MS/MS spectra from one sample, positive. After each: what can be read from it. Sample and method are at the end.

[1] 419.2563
83.0845 6
95.0865 6 C7H11+
98.9848 29 H4O4P+
109.1011 11 C8H13+
121.0979 8
135.1173 12 C10H15+
149.1317 6 C11H17+
155.0112 100 C3H8O5P+
247.2401 7
265.2526 7 C18H33O+ (C3H7O5P lost)
-> [M+H]+ of C21H39O6P; a weak lead is CPA(18:1(9Z)/0:0), CCCCCCCCC=CCCCCCCCC(=O)OCC1COP(=O)(O)O1 or something close to it. It comes off at 7.5 min.

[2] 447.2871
98.9842 28 H4O4P+
155.0101 100 C3H8O5P+
156.0130 5
173.0233 5
183.0403 57
444.3360 4
-> A weak lead: LPA 20:1, C23H45O7P, [M+H-H2O]+. Another ion of the same compound would help confirm this. It comes off at 8.0 min.

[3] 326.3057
81.0701 16 C6H9+
93.0707 21 C7H9+
95.0863 35 C7H11+
97.1028 17
107.0857 21 C8H11+
121.1011 28 C9H13+
135.1157 37
308.2940 100 C20H38NO+ (H2O lost)
309.2802 70 C20H37O2+ (NH3 lost)
326.3070 20 precursor
-> A weak lead: NAE 18:1, C20H39NO2, [M+H]+. It comes off at 8.2 min.

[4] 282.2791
83.0868 86
93.0704 59 C7H9+ (C11H27NO lost)
97.0653 59 C6H9O+ (C12H27N lost)
97.1019 100 C7H13+ (C11H23NO lost)
100.0761 70 C5H10NO+ (C13H26 lost)
107.0861 67 C8H11+ (C10H25NO lost)
121.1021 69 C9H13+ (C9H23NO lost)
135.1164 77 C10H15+ (C8H21NO lost)
149.1322 59 C11H17+ (C7H19NO lost)
282.2789 60 precursor
-> A weak lead: FA 18:1 amide, C18H35NO, [M+H]+. It comes off at 8.5 min.

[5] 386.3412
105.0704 100 C8H9+
106.0712 6
122.0963 25 C8H12N+
148.0782 6
384.3280 6
386.3411 51 precursor
-> A weak lead: FA 18:1 amide of phenethylamine, C26H43NO, [M+H]+. It comes off at 9.5 min.

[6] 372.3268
103.0543 6 C8H7+
115.0550 4 C9H7+
116.0576 3
130.0650 43 C9H8N+
131.0680 6
148.0752 60 C9H10NO+
149.0779 8
354.3215 3
372.3259 100 precursor
-> Likely formula C25H41NO ([M+H]+, ion C25H42NO+). It comes off at 9.6 min.
Structure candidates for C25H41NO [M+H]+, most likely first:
0.21 N-hexadecyl-3-phenylprop-2-enamide, CCCCCCCCCCCCCCCCNC(=O)C=Cc1ccccc1
0.15 CCCCCCCCCCCCCCCC[N+]([O-])=CC=Cc1ccccc1 (in silico)
0.64 something else

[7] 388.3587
105.0702 100 C8H9+
106.0747 11
122.0969 20 C8H12N+
284.2962 7 C18H38NO+ (C8H8 lost)
388.3588 45 precursor
-> [M+H]+ of C26H45NO; a weak lead is N-(2-phenylethyl)octadecanamide, CCCCCCCCCCCCCCCCCC(=O)NCCc1ccccc1 or something close to it. The candidate was generated in silico. Likely class: Fatty Acyls. It comes off at 9.9 min.
Structure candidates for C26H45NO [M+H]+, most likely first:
0.68 N-(2-phenylethyl)octadecanamide, CCCCCCCCCCCCCCCCCC(=O)NCCc1ccccc1 (in silico)
0.32 something else

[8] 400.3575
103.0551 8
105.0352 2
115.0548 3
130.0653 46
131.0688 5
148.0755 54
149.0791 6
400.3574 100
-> Candidate ion formulas, none certain: C27H46NO+, score 0.84. The first would be C27H45NO as [M+H]+. If C27H46NO+: main product ions: 148.0755 C9H10NO+, 130.0653 C9H8N+, 115.0548 C9H7+, 103.0551 C8H7+. It comes off at 10.2 min.

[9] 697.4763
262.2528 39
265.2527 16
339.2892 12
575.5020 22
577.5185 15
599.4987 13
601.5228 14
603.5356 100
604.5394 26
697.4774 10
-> Neutral losses: H3PO4 to 599.4987. It comes off at 10.2 min.

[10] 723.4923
120.9648 25
148.9969 43 C2H7NaO4P+
597.4810 25
601.5185 100 C37H70NaO4+ (C2H3O4P lost)
602.5229 22
603.5344 75 C37H72NaO4+ (C2HO4P lost)
604.5397 34
625.5163 66 C39H70NaO4+ (H3PO4 lost)
626.5215 34
723.4908 80
-> Likely formula C39H73O8P ([M+Na]+, ion C39H73NaO8P+). It comes off at 10.3 min.

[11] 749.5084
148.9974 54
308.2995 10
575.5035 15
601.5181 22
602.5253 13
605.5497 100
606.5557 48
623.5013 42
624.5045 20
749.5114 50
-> Ion formula probably C41H75NaO8P+. It comes off at 10.6 min.

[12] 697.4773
265.2527 23 C18H33O+
339.2924 17
575.5044 55 C35H68NaO4+ (C2H3O4P lost)
577.5223 21
599.5013 24 C37H68NaO4+ (H3PO4 lost)
601.5187 35 C37H70NaO4+ (HO4P lost)
602.5258 21
603.5352 100
604.5375 37
697.4832 16 precursor
-> Ion formula probably C37H71NaO8P+. It comes off at 10.7 min.

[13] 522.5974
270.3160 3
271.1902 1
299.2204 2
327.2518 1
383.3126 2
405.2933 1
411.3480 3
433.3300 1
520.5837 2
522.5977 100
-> Ion formula C36H76N+; adduct and structure open. It comes off at 10.8 min.

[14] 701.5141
265.2523 21 C18H33O+
339.2906 16 C21H39O3+
533.4193 23 C33H57O5+ (C6H17O3P lost)
575.5020 48 C37H67O4+ (C2H7O4P lost)
576.5082 20
601.5178 40 C39H69O4+ (H5O4P lost)
602.5249 21 C39H70O4+•
603.5345 100 C39H71O4+ (H3PO4 lost)
604.5419 41 C39H72O4+•
605.5505 29 C39H73O4+ (HO4P lost)
-> Likely formula C39H73O8P ([M+H]+, ion C39H74O8P+). It comes off at 10.9 min.

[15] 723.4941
148.9975 60 C2H7NaO4P+
597.4866 40
601.5200 88 C37H70NaO4+ (C2H3O4P lost)
603.5349 63 C37H72NaO4+ (C2HO4P lost)
604.5411 36
605.5518 31
623.4979 32
625.5203 54 C39H70NaO4+ (H3PO4 lost)
626.5158 26
723.4948 100 precursor
-> Likely formula C39H73O8P ([M+Na]+, ion C39H73NaO8P+). It comes off at 11.1 min.

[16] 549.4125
127.1112 5 C8H15O+
155.1417 6
271.1891 14 C13H28NaO4+
293.1730 7 C15H26NaO4+
299.2202 8 C15H32NaO4+
383.3150 7
439.3797 21 C27H51O4+ (C4H7NaO2 lost)
440.3828 6
461.3616 7
549.4123 100 precursor
-> Ion formula probably C31H58NaO6+. It comes off at 11.3 min.

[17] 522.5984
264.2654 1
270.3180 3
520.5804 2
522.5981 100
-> Ion formula C36H76N+; adduct and structure open. It comes off at 11.3 min.

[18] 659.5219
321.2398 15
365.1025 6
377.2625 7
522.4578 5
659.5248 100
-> Ion formula probably C39H72NaO6+. It comes off at 11.6 min.

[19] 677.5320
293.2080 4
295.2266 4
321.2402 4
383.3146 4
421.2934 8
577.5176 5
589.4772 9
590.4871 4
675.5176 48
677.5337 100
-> Ion formula probably C39H74NaO7+. It comes off at 11.7 min.

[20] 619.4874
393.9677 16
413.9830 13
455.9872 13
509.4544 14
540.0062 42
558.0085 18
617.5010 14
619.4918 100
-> Ion formula C36H68NaO6+; adduct and structure open. It comes off at 12.9 min.

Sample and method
Source given for the study: food metagenome
Acquired on: maXis
Sample metadata: extract: ethanol; method: C18 RP-UHPLC, positive mode LC-MS/MS, Bruker maXis Impact; material: Milk_chocolate_candy_plain; food description: aztec chocolate dome
Data set: GFOP - Food - Plate22 grain complex
Repository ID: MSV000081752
